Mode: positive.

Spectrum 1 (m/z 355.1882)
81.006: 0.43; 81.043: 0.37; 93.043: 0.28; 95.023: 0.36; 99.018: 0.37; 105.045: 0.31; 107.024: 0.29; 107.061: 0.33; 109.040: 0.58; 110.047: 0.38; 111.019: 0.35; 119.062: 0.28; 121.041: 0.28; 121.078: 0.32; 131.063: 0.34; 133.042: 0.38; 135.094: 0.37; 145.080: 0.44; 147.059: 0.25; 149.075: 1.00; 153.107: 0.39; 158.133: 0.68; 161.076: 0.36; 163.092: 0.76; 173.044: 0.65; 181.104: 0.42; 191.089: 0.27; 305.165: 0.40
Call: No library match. No confident formula. Fragments with one fitting formula: 109.040 C5H5N2O+, 105.045 C6H5N2+, 99.018 C3H3N2O2+. RT = 224 s

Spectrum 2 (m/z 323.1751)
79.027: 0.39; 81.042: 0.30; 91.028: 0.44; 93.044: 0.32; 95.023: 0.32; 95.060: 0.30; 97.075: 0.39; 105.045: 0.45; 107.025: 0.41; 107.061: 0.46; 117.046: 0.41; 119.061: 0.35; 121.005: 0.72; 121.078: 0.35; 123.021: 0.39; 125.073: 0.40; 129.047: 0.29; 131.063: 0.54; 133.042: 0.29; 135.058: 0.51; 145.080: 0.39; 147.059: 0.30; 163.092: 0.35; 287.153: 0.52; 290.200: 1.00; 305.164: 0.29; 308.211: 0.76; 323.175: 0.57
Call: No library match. No confident formula. Neutral losses: H2O to 305.164, 2 H2O to 287.153. Fragments with one fitting formula: 107.061 C6H7N2+, 105.045 C6H5N2+, 97.075 C5H9N2+, 95.060 C5H7N2+. RT = 224 s

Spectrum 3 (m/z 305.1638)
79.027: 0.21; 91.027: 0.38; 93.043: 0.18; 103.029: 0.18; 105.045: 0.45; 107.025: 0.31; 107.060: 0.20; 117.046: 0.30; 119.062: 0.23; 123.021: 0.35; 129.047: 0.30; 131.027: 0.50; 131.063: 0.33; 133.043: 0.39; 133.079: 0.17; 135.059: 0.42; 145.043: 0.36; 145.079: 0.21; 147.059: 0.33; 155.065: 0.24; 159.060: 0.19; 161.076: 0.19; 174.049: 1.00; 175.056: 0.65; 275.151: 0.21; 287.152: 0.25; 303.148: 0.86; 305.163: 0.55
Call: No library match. No confident formula. Neutral losses: H2O to 287.152, CH2O to 275.151. Fragments with one fitting formula: 107.060 C6H7N2+, 105.045 C6H5N2+. RT = 224 s

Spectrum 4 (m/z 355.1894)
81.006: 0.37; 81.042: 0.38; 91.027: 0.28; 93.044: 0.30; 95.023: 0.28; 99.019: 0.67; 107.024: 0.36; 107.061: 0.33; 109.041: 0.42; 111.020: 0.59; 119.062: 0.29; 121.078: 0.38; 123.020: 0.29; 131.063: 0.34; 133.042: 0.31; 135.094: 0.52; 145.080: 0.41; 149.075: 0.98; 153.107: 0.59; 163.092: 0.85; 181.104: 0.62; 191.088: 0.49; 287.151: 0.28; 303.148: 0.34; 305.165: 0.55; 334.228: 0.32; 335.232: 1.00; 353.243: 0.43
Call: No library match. No confident formula. Fragments with one fitting formula: 99.019 C3H3N2O2+. RT = 225 s

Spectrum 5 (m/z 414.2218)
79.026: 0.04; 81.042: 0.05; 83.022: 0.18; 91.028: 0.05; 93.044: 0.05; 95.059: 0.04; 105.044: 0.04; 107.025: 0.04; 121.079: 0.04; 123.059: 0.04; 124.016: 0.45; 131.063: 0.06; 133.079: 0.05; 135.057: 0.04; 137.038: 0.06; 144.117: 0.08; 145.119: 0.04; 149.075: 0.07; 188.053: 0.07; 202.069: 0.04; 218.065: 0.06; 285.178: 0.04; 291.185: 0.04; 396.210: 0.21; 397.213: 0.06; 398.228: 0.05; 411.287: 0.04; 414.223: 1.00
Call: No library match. No confident formula. Neutral losses: H2O to 396.210. Fragments with one fitting formula: 105.044 C6H5N2+, 93.044 C5H5N2+. RT = 226 s

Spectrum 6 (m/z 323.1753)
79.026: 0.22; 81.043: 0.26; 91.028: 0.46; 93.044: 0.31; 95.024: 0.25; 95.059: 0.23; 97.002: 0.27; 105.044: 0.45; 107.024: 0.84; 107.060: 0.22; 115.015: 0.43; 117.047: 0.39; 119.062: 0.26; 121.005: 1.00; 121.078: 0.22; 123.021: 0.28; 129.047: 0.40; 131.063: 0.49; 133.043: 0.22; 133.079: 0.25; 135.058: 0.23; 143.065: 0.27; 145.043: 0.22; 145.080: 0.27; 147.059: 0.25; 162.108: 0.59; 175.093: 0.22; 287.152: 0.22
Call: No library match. No confident formula. Fragments with one fitting formula: 107.060 C6H7N2+, 105.044 C6H5N2+, 95.024 C4H3N2O+. RT = 226 s

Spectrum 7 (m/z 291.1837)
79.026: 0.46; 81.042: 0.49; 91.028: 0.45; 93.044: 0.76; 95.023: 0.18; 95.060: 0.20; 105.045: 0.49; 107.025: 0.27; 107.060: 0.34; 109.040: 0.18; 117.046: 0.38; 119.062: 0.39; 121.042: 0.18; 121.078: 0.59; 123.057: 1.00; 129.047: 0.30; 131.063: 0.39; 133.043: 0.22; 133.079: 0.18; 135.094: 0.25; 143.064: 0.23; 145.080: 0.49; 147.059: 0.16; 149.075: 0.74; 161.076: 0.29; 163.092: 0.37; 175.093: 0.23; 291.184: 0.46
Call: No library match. No confident formula. Fragments with one fitting formula: 107.060 C6H7N2+, 105.045 C6H5N2+, 95.060 C5H7N2+. RT = 227 s

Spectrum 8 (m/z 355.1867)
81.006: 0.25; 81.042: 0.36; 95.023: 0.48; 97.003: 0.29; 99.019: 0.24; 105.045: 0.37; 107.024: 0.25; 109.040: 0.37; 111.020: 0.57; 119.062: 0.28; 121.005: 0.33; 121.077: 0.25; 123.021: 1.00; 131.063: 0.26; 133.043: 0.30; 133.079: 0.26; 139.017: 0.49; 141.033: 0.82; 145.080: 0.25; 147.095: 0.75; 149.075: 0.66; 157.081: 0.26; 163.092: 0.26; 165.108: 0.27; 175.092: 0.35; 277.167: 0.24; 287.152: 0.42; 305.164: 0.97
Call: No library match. No confident formula. Fragments with one fitting formula: 109.040 C5H5N2O+, 105.045 C6H5N2+, 99.019 C3H3N2O2+. RT = 227 s

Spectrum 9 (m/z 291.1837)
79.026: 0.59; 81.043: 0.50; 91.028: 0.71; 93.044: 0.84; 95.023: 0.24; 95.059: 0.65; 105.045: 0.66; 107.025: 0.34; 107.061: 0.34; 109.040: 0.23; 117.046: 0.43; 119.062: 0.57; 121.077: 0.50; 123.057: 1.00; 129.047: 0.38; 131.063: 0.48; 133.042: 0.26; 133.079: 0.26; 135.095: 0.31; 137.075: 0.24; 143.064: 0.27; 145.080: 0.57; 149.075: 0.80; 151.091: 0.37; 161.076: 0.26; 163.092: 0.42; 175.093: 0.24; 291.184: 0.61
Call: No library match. No confident formula. Fragments with one fitting formula: 109.040 C5H5N2O+, 107.061 C6H7N2+, 105.045 C6H5N2+, 93.044 C5H5N2+. RT = 230 s

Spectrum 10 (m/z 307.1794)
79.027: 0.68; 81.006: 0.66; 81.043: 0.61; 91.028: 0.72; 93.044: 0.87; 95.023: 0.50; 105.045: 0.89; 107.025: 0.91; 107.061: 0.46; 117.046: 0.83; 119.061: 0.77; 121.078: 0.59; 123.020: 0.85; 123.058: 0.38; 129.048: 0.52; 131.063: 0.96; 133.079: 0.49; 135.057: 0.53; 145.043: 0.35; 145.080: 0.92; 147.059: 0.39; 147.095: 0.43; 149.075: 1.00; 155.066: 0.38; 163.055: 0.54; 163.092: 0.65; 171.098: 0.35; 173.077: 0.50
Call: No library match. No confident formula. Fragments with one fitting formula: 107.061 C6H7N2+, 105.045 C6H5N2+. RT = 230 s

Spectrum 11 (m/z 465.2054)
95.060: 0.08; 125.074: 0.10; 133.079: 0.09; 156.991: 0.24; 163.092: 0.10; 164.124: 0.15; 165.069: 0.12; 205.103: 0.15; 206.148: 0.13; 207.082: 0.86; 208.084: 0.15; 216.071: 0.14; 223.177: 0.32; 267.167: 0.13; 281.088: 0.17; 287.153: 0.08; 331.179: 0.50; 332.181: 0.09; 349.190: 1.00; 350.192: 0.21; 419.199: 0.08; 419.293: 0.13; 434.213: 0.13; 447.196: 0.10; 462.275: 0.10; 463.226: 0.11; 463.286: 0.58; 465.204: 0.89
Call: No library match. No confident formula. Fragments with one fitting formula: 95.060 C5H7N2+. RT = 231 s

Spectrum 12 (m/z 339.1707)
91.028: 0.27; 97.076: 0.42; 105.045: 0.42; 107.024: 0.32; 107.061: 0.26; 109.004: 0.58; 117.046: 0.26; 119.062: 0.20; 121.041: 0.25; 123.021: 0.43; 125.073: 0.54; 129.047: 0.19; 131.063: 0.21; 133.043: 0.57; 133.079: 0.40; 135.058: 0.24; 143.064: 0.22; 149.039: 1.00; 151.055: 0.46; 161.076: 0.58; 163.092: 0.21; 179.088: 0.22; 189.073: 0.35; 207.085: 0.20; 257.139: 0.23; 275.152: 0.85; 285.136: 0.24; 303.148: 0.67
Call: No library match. No confident formula. Neutral losses: 2 H2O to 303.148. Fragments with one fitting formula: 151.055 C12H7+, 105.045 C6H5N2+, 97.076 C5H9N2+. RT = 232 s

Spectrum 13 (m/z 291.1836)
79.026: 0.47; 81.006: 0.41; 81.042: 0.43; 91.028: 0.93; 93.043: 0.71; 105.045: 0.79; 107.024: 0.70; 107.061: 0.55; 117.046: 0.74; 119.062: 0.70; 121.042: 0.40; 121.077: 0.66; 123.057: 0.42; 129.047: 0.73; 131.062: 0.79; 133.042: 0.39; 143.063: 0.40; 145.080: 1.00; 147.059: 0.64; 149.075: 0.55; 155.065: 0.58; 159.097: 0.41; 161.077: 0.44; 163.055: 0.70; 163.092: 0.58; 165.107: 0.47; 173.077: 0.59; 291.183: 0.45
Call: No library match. No confident formula. Fragments with one fitting formula: 107.061 C6H7N2+, 105.045 C6H5N2+. RT = 232 s

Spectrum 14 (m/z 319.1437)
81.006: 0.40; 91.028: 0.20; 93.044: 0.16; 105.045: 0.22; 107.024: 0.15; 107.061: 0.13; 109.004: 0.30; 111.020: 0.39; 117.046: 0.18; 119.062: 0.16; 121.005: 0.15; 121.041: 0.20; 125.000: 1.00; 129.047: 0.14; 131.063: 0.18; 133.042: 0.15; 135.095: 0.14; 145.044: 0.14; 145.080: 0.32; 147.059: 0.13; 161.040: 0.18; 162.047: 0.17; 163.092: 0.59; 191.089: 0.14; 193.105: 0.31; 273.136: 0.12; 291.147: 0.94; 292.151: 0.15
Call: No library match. No confident formula. Neutral losses: CO to 291.147, CH2O2 to 273.136. Fragments with one fitting formula: 107.061 C6H7N2+, 105.045 C6H5N2+. RT = 234 s

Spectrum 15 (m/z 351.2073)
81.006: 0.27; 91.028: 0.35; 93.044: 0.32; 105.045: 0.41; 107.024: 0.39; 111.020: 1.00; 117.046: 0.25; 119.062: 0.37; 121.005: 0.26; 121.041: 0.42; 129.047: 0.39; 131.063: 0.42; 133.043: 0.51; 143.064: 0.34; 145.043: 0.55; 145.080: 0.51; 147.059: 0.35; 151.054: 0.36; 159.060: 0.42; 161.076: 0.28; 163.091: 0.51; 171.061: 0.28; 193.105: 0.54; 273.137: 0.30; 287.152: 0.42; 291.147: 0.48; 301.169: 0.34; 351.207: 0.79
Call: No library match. No confident formula. Fragments with one fitting formula: 105.045 C6H5N2+. RT = 237 s

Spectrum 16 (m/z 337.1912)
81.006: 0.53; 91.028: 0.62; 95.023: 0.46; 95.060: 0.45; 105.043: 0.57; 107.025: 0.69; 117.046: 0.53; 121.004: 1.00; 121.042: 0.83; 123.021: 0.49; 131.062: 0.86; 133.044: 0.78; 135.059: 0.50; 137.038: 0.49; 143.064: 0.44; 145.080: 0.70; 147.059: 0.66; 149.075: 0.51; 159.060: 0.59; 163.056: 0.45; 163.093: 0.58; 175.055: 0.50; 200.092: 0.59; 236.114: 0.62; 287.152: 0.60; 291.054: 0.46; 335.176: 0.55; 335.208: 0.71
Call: Ion formula probably C21H25N2O2+. Another ion of the same compound would help confirm this. Some main peaks are unassigned, so the spectrum may be mixed. RT = 237 s

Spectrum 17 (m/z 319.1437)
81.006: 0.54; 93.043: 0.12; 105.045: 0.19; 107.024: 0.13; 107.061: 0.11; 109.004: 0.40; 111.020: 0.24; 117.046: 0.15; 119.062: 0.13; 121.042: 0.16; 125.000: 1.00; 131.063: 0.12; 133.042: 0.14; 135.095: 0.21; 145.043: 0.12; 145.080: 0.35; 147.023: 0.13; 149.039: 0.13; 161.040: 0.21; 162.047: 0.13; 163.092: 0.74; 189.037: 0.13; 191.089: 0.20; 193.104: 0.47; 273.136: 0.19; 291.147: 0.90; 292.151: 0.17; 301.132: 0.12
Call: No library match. No confident formula. Neutral losses: H2O to 301.132, CO to 291.147. Fragments with one fitting formula: 107.061 C6H7N2+, 105.045 C6H5N2+. RT = 238 s

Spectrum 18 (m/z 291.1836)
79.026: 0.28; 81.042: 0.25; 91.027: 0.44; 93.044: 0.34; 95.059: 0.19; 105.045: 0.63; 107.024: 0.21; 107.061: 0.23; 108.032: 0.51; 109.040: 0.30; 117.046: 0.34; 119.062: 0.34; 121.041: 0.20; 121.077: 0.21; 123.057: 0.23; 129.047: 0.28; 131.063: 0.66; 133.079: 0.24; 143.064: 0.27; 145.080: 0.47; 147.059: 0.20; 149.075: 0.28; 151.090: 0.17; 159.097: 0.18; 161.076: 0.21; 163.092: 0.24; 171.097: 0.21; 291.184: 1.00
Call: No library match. No confident formula. Fragments with one fitting formula: 105.045 C6H5N2+. RT = 238 s

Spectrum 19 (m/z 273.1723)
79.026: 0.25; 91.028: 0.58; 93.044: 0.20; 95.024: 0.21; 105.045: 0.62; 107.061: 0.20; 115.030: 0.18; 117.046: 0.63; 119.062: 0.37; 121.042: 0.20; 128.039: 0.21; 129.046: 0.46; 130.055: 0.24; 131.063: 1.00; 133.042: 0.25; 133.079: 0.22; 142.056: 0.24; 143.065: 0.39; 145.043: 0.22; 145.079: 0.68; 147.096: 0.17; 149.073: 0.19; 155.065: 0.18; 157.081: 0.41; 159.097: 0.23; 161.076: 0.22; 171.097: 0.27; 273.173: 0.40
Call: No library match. No confident formula. Fragments with one fitting formula: 105.045 C6H5N2+, 95.024 C4H3N2O+, 93.044 C5H5N2+. RT = 239 s

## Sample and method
Sample origin: Cantharellus californicus
Instrument: impact HD
Setting: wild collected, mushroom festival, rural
Material: mushroom fruiting body tissue
Extract: methanol
Title: Mount Pisgah Mushrooms 2019 Samples
Tags: Mushrooms, Mount Pisgah
MassIVE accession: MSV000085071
